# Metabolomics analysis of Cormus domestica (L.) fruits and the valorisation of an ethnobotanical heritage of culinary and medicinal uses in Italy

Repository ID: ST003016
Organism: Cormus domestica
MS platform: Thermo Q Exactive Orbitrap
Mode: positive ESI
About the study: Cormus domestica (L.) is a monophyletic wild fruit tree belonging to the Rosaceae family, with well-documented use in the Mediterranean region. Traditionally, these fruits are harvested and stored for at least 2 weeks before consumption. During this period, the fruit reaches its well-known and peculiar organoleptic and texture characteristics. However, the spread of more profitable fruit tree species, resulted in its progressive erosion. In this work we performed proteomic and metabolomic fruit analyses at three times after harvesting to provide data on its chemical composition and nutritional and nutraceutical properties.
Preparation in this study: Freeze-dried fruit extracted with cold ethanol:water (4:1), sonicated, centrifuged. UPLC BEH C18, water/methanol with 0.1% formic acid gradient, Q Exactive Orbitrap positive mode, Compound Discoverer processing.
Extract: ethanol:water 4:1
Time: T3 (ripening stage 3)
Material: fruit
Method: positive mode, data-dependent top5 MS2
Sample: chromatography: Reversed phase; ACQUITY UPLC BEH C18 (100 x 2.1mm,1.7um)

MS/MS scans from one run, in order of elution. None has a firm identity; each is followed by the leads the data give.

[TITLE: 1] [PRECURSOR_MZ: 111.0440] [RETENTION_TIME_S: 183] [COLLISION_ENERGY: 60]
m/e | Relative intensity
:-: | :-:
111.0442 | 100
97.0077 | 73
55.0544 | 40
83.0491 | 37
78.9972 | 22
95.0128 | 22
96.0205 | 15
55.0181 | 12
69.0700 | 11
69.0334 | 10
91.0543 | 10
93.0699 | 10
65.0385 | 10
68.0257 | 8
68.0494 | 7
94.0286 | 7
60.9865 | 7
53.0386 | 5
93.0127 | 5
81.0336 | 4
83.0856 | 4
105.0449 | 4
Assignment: Ion formula C6H7O2+; adduct and structure open. Estimated probability 1.00.
Fragment ions: 111.0442 precursor; 96.0205 C5H4O2+•; 95.0128 C5H3O2+ loss of CH4; 83.0491 C5H7O+ loss of CO; 81.0336 C5H5O+ loss of CH2O; 69.0334 C4H5O+ loss of C2H2O; 65.0385 C5H5+ loss of CH2O2; 55.0544 C4H7+ loss of C2O2; 55.0181 C3H3O+ loss of C3H4O; 53.0386 C4H5+ loss of C2H2O2

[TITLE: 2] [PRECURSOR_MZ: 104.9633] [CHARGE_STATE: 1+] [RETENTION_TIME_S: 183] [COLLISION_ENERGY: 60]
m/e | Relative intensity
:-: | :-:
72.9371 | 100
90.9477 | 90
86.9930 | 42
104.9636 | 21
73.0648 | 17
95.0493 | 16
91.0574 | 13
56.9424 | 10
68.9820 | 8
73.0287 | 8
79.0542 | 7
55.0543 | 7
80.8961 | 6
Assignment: Likely inorganic or metal-containing ion. Estimated probability 0.80.

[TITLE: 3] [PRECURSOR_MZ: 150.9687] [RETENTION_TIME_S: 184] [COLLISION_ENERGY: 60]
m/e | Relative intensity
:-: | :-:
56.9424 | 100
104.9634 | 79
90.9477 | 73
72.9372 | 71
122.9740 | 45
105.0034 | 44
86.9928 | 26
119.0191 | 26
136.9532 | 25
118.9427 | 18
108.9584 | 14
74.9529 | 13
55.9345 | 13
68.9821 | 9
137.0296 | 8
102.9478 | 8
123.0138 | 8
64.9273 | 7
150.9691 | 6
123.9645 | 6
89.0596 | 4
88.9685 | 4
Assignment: Reads as iron adduct ion (FeC2H7O4+). Estimated probability 0.97.

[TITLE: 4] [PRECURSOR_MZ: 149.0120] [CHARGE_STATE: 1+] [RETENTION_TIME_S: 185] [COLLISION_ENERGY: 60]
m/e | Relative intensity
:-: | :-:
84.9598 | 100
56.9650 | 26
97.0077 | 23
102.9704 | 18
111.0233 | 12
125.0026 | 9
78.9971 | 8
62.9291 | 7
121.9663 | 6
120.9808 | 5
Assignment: Reads as calcium adduct ion (CaC3H9O4+). Estimated probability 0.54. The spectrum may be mixed.

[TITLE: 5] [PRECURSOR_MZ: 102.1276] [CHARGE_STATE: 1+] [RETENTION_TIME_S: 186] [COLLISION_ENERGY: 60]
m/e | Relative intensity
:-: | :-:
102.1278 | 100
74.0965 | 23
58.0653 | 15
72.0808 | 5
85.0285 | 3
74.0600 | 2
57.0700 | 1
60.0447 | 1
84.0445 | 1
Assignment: [M+H]+ of C6H15N; best candidate, uncertain: Triethylamine, CCN(CC)CC. Class: Organonitrogen compounds. Estimated probability 0.63.
Candidates for C6H15N [M+H]+, with the chance of each: Triethylamine, CCN(CC)CC 0.63; none of these 0.37
Fragment ions: 102.1278 precursor; 74.0965 C4H12N+ loss of C2H4; 72.0808 C4H10N+ loss of C2H6; 58.0653 C3H8N+ loss of C3H8; 57.0700 C4H9+ loss of C2H7N

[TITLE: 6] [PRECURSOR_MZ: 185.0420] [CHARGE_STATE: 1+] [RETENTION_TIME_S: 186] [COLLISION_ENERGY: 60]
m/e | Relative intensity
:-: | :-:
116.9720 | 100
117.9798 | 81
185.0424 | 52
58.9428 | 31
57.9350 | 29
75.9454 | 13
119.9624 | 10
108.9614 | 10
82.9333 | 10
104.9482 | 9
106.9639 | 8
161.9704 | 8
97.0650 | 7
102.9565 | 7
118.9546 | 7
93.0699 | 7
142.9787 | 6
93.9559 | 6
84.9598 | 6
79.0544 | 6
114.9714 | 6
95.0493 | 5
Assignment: Ion formula C6H10NaO5+; adduct and structure open. This ion alone may not settle the call. Some main peaks are unassigned, so the spectrum may be mixed.

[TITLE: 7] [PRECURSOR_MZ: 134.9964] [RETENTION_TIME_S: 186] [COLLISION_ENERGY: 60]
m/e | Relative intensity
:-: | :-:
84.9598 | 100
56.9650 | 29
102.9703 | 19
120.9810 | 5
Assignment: Reads as calcium adduct ion (CaC2H7O4+). Estimated probability 0.78.

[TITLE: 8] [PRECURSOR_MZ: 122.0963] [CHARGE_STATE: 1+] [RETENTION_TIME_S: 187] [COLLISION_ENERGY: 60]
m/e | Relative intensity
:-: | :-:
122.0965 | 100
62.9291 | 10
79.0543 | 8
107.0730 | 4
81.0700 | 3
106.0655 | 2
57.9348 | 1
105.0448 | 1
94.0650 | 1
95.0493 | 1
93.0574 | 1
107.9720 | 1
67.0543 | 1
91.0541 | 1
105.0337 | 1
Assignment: Likely formula C8H11N ([M+H]+, ion C8H12N+). Class: Pyridines and derivatives. Estimated probability 0.80.
Candidates for C8H11N [M+H]+, with the chance of each: 2,4,6-Trimethylpyridine, Cc1cc(C)nc(C)c1 0.43; 2,3,6-trimethylpyridine, Cc1ccc(C)c(C)n1 0.04; none of these 0.53
Fragment ions: 122.0965 precursor; 107.0730 C7H9N+•; 106.0655 C7H8N+ loss of CH4; 94.0650 C6H8N+ loss of C2H4; 91.0541 C7H7+ loss of CH5N; 81.0700 C6H9+ loss of C2H3N; 79.0543 C6H7+ loss of C2H5N; 67.0543 C5H7+ loss of C3H5N

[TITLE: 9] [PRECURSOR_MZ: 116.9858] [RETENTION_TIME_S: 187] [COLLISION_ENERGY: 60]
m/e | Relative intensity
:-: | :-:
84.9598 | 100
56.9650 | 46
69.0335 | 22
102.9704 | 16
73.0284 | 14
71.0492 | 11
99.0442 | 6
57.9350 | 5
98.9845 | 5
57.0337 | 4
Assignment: Likely inorganic or metal-containing ion. Estimated probability 0.80.

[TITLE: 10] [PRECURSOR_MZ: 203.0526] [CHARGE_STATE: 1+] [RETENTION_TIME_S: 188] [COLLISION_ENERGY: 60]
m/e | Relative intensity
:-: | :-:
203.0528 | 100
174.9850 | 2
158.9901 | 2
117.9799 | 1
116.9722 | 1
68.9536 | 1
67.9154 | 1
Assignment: Ion formula C6H12NaO6+; adduct and structure open. This scan alone may not settle the call.

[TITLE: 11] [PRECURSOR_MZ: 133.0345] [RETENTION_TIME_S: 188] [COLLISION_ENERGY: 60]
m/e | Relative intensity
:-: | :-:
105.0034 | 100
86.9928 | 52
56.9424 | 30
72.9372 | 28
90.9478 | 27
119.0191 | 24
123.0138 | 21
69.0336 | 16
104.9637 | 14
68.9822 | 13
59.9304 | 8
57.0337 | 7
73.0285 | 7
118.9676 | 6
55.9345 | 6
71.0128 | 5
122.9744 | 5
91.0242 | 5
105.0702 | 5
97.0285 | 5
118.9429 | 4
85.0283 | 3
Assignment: Reads as magnesium adduct ion (MgC3H9O4+). Estimated probability 0.97. The spectrum may be mixed.

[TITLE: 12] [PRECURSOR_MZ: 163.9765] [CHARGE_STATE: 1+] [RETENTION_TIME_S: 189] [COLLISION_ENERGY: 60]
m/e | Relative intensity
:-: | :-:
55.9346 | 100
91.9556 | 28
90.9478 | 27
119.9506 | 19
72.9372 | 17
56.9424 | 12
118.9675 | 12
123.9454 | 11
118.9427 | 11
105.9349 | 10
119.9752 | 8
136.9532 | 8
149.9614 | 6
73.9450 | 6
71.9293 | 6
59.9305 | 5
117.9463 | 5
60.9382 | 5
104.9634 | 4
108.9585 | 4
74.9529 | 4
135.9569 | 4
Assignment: Likely inorganic or metal-containing ion. Estimated probability 0.80.

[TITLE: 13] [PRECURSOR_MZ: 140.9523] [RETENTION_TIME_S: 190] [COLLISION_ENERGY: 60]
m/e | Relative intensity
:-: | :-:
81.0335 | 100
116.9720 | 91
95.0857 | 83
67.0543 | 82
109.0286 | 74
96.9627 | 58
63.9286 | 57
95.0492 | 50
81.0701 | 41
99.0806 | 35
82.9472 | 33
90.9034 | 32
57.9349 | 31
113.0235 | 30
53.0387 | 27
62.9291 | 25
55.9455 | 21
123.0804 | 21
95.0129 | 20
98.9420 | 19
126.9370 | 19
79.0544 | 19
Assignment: Mass differences fit CO2 to 96.9627. No formula scored well. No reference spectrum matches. The spectrum may be mixed.

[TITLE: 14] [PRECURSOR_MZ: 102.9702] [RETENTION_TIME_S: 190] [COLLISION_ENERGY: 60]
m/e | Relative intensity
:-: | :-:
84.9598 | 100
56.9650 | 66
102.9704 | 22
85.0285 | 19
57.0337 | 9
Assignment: Mass differences fit H2O to 84.9598, CH2O2 to 56.9650. No formula scored well. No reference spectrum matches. The spectrum may be mixed.

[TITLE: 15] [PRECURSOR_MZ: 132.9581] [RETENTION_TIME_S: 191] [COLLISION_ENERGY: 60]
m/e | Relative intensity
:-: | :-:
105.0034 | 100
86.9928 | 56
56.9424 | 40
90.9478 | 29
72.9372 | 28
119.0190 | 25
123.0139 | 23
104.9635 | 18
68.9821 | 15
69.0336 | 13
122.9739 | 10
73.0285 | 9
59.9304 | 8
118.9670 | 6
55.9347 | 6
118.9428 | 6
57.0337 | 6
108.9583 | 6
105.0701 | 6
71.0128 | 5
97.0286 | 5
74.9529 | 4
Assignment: Reads as iron adduct ion (FeC2H5O3+). Estimated probability 0.97. The spectrum may be mixed.
